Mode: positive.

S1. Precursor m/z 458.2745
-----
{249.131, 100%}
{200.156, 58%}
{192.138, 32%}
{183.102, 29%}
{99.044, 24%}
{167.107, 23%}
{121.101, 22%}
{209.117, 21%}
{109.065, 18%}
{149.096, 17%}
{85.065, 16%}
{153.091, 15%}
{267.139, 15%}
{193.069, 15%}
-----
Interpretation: Ion formula probably C23H40NO8+. Another ion of the same compound would help confirm this. RT 475 s.
Peaks:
  209.117: C12H17O3+
  200.156: C15H20+•
  192.138: C12H18NO+
  183.102: C10H15O3+
  109.065: C7H9O+
  99.044: C5H7O2+
  85.065: C5H9O+

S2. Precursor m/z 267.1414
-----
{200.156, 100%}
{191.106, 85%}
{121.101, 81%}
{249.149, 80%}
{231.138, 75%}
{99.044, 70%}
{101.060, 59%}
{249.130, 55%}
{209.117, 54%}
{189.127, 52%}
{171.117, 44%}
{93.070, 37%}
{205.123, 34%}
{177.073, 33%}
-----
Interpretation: Ion formula probably C15H23O2S+. RT 476 s.
Peaks:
  249.130: C15H21OS+
  231.138: C15H19O2+
  205.123: C13H17O2+
  200.156: C15H20+•
  191.106: C12H15O2+
  189.127: C13H17O+
  177.073: C11H13S+
  171.117: C13H15+
  101.060: C5H9O2+
  99.044: C5H7O2+
  93.070: C7H9+

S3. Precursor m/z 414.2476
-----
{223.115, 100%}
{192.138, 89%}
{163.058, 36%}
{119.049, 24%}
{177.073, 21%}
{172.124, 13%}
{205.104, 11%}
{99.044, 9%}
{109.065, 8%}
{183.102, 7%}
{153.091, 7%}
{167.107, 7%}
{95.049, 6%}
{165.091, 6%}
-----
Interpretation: Ion formula C21H36NO7+; adduct and structure open. This scan alone may not settle the call. Much of the strong signal is not assigned to this ion. RT 479 s.

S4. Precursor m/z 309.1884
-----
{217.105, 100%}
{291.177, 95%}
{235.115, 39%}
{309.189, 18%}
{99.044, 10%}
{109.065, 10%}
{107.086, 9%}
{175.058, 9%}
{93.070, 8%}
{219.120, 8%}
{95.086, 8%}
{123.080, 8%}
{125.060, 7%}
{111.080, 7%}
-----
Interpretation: Ranked ion formulas (unconfirmed): C18H29O2S+ (score 0.63, explains 79%). If C18H29O2S+: peaks explained: 291.177 C18H27OS+, 235.115 C14H19OS+, 219.120 C14H19S+, 111.080 C7H11O+, 109.065 C7H9O+, 107.086 C8H11+, 99.044 C5H7O2+, 95.086 C7H11+, 93.070 C7H9+. Neutral losses: H2O to 291.177. RT 480 s.

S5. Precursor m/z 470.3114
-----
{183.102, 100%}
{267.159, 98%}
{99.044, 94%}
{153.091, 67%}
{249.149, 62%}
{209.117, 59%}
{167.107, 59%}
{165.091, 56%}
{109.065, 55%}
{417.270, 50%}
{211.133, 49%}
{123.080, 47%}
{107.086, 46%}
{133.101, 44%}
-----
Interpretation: Likely formula C25H40O7 ([M+NH4]+, ion C25H44NO7+). RT 488 s.
Peaks:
  267.159: C15H23O4+
  249.149: C15H21O3+
  211.133: C12H19O3+
  209.117: C12H17O3+
  183.102: C10H15O3+
  109.065: C7H9O+
  107.086: C8H11+
  99.044: C5H7O2+

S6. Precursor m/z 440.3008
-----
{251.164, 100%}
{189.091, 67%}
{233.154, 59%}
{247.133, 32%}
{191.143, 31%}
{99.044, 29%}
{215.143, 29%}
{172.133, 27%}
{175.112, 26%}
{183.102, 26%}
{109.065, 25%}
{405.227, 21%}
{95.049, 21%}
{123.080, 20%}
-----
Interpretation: Ion formula probably C24H42NO6+. RT 491 s.
Peaks:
  251.164: C15H23O3+
  233.154: C15H21O2+
  215.143: C15H19O+
  191.143: C13H19O+
  189.091: C12H13O2+
  183.102: C10H15O3+
  175.112: C12H15O+
  172.133: C9H18NO2+
  109.065: C7H9O+
  99.044: C5H7O2+
  95.049: C6H7O+

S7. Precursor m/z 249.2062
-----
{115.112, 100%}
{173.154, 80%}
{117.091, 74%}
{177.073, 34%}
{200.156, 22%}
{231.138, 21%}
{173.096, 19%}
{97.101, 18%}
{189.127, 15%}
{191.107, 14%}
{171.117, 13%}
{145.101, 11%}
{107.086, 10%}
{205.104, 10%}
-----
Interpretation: Likely formula C13H28O4 ([M+H]+, ion C13H29O4+). This scan alone may not settle the call. RT 493 s.
Peaks:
  173.154: C10H21O2+
  117.091: C6H13O2+
  115.112: C7H15O+
  107.086: C8H11+
  97.101: C7H13+

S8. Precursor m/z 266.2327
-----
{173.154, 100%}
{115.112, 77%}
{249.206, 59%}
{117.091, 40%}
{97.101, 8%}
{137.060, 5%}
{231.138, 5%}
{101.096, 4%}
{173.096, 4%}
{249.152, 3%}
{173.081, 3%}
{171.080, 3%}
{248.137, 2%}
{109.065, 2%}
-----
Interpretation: [M+NH4]+ of C13H28O4; best candidate, uncertain: Tri(propylene glycol) butyl ether, CCCCOCC(C)OCC(C)OCC(C)O. Likely class: Organooxygen compounds. RT 493 s.
Peaks:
  249.206: C13H29O4+
  173.154: C10H21O2+
  117.091: C6H13O2+
  115.112: C7H15O+
  101.096: C6H13O+
  97.101: C7H13+
Chance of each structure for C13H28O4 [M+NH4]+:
  Tri(propylene glycol) butyl ether, CCCCOCC(C)OCC(C)OCC(C)O 0.70
  3-[3-(3-butoxypropoxy)propoxy]propan-1-ol, CCCCOCCCOCCCOCCCO 0.08
  something else 0.22

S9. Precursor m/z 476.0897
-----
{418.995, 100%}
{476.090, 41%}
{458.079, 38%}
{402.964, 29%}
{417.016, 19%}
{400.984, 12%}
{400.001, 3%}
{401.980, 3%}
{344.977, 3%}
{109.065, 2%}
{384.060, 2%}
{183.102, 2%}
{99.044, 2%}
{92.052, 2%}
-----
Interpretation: Neutral losses: H2O to 458.079, C3H9N to 417.016. RT 495 s.

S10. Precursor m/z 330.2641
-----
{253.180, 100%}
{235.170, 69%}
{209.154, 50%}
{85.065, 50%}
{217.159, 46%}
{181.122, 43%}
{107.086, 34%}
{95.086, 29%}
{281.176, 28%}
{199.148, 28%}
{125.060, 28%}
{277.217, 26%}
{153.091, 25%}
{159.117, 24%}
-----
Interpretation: Likely formula C18H32O4 ([M+NH4]+, ion C18H36NO4+). RT 497 s.
Peaks:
  277.217: C18H29O2+
  253.180: C15H25O3+
  235.170: C15H23O2+
  217.159: C15H21O+
  199.148: C15H19+
  181.122: C11H17O2+
  159.117: C12H15+
  107.086: C8H11+
  95.086: C7H11+
  85.065: C5H9O+

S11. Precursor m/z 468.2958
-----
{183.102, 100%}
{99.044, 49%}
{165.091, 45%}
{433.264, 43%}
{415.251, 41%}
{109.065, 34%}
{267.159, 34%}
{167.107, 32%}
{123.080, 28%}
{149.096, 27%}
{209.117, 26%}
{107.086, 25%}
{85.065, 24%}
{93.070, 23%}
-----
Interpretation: Likely formula C25H38O7 ([M+NH4]+, ion C25H42NO7+). RT 505 s.
Peaks:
  267.159: C15H23O4+
  209.117: C12H17O3+
  183.102: C10H15O3+
  109.065: C7H9O+
  107.086: C8H11+
  99.044: C5H7O2+
  93.070: C7H9+
  85.065: C5H9O+

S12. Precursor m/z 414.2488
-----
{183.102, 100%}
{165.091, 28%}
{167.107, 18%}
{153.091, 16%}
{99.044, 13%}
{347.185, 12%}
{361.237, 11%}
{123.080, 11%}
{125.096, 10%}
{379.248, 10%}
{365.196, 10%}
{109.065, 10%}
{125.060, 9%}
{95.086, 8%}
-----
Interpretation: Likely formula C21H32O7 ([M+NH4]+, ion C21H36NO7+). RT 505 s.
Peaks:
  365.196: C20H29O6+
  347.185: C20H27O5+
  183.102: C10H15O3+
  109.065: C7H9O+
  99.044: C5H7O2+
  95.086: C7H11+

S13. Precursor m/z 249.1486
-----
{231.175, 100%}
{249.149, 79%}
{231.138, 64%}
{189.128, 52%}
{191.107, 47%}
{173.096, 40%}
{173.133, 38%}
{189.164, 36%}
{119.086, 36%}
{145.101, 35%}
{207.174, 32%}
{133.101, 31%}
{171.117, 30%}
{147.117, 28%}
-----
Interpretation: Ion formula C15H21O3+; adduct and structure open. RT 506 s.
Peaks:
  249.149: C15H21O3+ (precursor)
  231.138: C15H19O2+
  191.107: C12H15O2+
  189.128: C13H17O+
  173.133: C13H17+
  173.096: C12H13O+
  171.117: C13H15+
  147.117: C11H15+
  119.086: C9H11+

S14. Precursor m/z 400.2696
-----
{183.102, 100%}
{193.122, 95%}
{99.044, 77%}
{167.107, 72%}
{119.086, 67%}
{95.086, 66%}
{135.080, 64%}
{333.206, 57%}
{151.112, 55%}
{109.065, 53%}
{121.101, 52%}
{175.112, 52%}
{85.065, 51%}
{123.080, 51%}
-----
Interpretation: Likely formula C21H34O6 ([M+NH4]+, ion C21H38NO6+). RT 506 s.
Peaks:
  333.206: C20H29O4+
  193.122: C12H17O2+
  183.102: C10H15O3+
  175.112: C12H15O+
  151.112: C10H15O+
  119.086: C9H11+
  109.065: C7H9O+
  99.044: C5H7O2+
  95.086: C7H11+
  85.065: C5H9O+

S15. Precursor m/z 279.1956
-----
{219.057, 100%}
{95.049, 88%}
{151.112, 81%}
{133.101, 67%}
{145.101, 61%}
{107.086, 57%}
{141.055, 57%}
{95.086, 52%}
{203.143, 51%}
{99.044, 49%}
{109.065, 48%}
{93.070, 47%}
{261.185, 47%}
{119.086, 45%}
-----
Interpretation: Ion formula C17H27O3+; adduct and structure open. RT 507 s.
Peaks:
  261.185: C17H25O2+
  203.143: C14H19O+
  151.112: C10H15O+
  141.055: C7H9O3+
  119.086: C9H11+
  109.065: C7H9O+
  107.086: C8H11+
  99.044: C5H7O2+
  95.086: C7H11+
  95.049: C6H7O+
  93.070: C7H9+

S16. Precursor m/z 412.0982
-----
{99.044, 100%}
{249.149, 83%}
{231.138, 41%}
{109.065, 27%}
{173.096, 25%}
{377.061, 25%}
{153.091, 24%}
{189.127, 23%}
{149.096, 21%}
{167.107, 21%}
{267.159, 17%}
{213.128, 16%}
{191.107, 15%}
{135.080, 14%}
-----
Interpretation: Ranked ion formulas (unconfirmed): C19H23ClNO5S+ (score 0.18, explains 100%). Neutral losses: H2O + NH3 to 377.061. Small ions: 109.065 C7H9O+, 99.044 C5H7O2+. RT 508 s.

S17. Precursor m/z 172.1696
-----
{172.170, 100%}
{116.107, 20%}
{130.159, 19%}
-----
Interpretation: Likely formula C10H21NO ([M+H]+, ion C10H22NO+). Likely class: Carboxylic acids and derivatives. RT 509 s.
Peaks:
  172.170: C10H22NO+ (precursor)
  130.159: C8H20N+
  116.107: C6H14NO+
Chance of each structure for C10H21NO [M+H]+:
  N,N-Dibutylacetamide, CCCCN(CCCC)C(C)=O 0.39
  something else 0.61

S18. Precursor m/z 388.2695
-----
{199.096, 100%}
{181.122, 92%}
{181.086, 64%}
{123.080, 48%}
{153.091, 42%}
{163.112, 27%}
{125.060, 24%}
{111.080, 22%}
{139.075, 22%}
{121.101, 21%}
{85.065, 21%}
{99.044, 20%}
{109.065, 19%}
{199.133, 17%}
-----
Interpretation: Likely formula C20H34O6 ([M+NH4]+, ion C20H38NO6+). RT 510 s.
Peaks:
  199.133: C11H19O3+
  199.096: C10H15O4+
  181.122: C11H17O2+
  181.086: C10H13O3+
  163.112: C11H15O+
  111.080: C7H11O+
  109.065: C7H9O+
  99.044: C5H7O2+
  85.065: C5H9O+

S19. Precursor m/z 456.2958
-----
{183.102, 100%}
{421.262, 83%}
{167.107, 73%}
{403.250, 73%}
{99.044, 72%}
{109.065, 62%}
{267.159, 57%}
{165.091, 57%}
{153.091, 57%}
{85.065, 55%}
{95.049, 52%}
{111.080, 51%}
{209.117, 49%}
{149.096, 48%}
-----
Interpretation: Likely formula C24H38O7 ([M+NH4]+, ion C24H42NO7+). RT 511 s.
Peaks:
  267.159: C15H23O4+
  209.117: C12H17O3+
  183.102: C10H15O3+
  111.080: C7H11O+
  109.065: C7H9O+
  99.044: C5H7O2+
  95.049: C6H7O+
  85.065: C5H9O+

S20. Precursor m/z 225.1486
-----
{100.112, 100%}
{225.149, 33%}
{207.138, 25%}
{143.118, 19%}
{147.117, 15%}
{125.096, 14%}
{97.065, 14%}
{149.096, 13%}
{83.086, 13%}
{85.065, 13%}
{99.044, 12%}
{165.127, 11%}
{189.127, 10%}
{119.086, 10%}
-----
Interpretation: Likely formula C13H20O3 ([M+H]+, ion C13H21O3+). RT 516 s.
Peaks:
  225.149: C13H21O3+ (precursor)
  207.138: C13H19O2+
  189.127: C13H17O+
  165.127: C11H17O+
  147.117: C11H15+
  119.086: C9H11+
  99.044: C5H7O2+
  97.065: C6H9O+
  85.065: C5H9O+
  83.086: C6H11+

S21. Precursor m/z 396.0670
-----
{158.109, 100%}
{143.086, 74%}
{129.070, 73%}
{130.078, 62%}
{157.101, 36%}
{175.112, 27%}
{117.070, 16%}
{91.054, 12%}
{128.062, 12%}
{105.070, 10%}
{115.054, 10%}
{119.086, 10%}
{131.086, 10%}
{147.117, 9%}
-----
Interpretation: Ranked ion formulas (unconfirmed): C11H20NNaO11P+ (score 0.71, explains 100%). Top candidate: [M+Na]+ of C11H20NO11P. If C11H20NNaO11P+: main product ions: 147.117 C11H15+, 143.086 C11H11+, 131.086 C10H11+, 129.070 C10H9+, 119.086 C9H11+, 117.070 C9H9+, 115.054 C9H7+, 105.070 C8H9+, 91.054 C7H7+. RT 522 s.

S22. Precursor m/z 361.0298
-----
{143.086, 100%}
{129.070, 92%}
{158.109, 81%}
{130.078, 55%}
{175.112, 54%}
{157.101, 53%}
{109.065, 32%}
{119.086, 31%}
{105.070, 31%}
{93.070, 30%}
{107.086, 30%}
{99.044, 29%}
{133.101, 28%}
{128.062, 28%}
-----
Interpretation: Ranked ion formulas (unconfirmed): C15H14BrN4O2+ (score 0.23, explains 94%); C18H14ClO4S+ (score 0.08, explains 94%). Small ions: 157.101 C12H13+, 143.086 C11H11+, 129.070 C10H9+, 119.086 C9H11+, 109.065 C7H9O+, 107.086 C8H11+, 105.070 C8H9+, 99.044 C5H7O2+, 93.070 C7H9+. RT 523 s.

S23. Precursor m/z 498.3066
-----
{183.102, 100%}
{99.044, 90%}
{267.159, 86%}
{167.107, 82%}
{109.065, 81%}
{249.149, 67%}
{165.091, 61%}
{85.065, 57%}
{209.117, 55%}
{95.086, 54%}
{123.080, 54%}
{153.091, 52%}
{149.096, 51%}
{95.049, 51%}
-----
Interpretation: Ion formula probably C26H44NO8+. RT 525 s.
Peaks:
  267.159: C15H23O4+
  249.149: C15H21O3+
  209.117: C12H17O3+
  183.102: C10H15O3+
  109.065: C7H9O+
  99.044: C5H7O2+
  95.086: C7H11+
  95.049: C6H7O+
  85.065: C5H9O+

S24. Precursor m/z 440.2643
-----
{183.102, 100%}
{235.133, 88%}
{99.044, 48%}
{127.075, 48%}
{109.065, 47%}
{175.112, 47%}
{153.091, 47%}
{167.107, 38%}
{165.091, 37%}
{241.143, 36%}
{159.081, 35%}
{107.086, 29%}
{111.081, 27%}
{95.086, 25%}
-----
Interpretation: Ion formula probably C23H38NO7+. RT 526 s.
Peaks:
  241.143: C13H21O4+
  235.133: C14H19O3+
  183.102: C10H15O3+
  175.112: C12H15O+
  159.081: C11H11O+
  111.081: C7H11O+
  109.065: C7H9O+
  107.086: C8H11+
  99.044: C5H7O2+
  95.086: C7H11+

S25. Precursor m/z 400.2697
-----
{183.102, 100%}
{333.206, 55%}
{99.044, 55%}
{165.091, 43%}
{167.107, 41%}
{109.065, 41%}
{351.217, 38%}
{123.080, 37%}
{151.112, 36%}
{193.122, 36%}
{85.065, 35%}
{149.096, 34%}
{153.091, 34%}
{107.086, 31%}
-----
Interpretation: Likely formula C21H34O6 ([M+NH4]+, ion C21H38NO6+). RT 526 s.
Peaks:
  351.217: C20H31O5+
  333.206: C20H29O4+
  193.122: C12H17O2+
  183.102: C10H15O3+
  151.112: C10H15O+
  109.065: C7H9O+
  107.086: C8H11+
  99.044: C5H7O2+
  85.065: C5H9O+

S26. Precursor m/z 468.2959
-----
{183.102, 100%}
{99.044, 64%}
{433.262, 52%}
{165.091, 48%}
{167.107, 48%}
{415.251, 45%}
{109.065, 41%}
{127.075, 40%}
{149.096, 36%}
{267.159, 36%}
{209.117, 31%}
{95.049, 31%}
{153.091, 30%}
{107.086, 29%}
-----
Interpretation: Likely formula C25H38O7 ([M+NH4]+, ion C25H42NO7+). RT 527 s.
Peaks:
  267.159: C15H23O4+
  209.117: C12H17O3+
  183.102: C10H15O3+
  109.065: C7H9O+
  107.086: C8H11+
  99.044: C5H7O2+
  95.049: C6H7O+

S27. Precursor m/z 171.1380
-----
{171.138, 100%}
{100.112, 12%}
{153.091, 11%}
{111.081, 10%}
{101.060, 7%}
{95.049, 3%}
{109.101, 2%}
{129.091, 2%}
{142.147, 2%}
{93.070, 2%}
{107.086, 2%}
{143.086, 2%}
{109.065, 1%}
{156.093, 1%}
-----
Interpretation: Likely formula C10H18O2 ([M+H]+, ion C10H19O2+). RT 527 s.

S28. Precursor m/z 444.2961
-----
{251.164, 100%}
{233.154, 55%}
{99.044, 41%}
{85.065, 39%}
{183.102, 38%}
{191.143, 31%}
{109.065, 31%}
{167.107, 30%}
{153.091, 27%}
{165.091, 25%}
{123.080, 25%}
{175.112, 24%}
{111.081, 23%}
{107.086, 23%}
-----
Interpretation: Likely formula C23H38O7 ([M+NH4]+, ion C23H42NO7+). RT 528 s.
Peaks:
  251.164: C15H23O3+
  233.154: C15H21O2+
  191.143: C13H19O+
  183.102: C10H15O3+
  175.112: C12H15O+
  111.081: C7H11O+
  109.065: C7H9O+
  107.086: C8H11+
  99.044: C5H7O2+
  85.065: C5H9O+

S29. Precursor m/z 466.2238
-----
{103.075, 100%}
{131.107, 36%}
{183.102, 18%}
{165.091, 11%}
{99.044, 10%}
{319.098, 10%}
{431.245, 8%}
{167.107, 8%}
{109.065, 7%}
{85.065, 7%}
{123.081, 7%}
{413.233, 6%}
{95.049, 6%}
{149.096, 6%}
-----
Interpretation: Ranked ion formulas (unconfirmed): C27H32NO6+ (score 0.15, explains 92%). Small ions: 131.107 C7H15O2+, 109.065 C7H9O+, 103.075 C5H11O2+, 99.044 C5H7O2+, 95.049 C6H7O+, 85.065 C5H9O+. RT 530 s.

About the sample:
Source given for the study: environmental samples
Instrument: Q Exactive
Preparation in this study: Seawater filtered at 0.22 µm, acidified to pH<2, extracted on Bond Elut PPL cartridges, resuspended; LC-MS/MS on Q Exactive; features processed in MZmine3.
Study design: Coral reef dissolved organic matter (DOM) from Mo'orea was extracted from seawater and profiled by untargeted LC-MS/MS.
Method: Q Exactive LC-MS/MS, PPL extract
Setting: coral reef, Mo'orea
Material: seawater DOM (PPL extract)
Project: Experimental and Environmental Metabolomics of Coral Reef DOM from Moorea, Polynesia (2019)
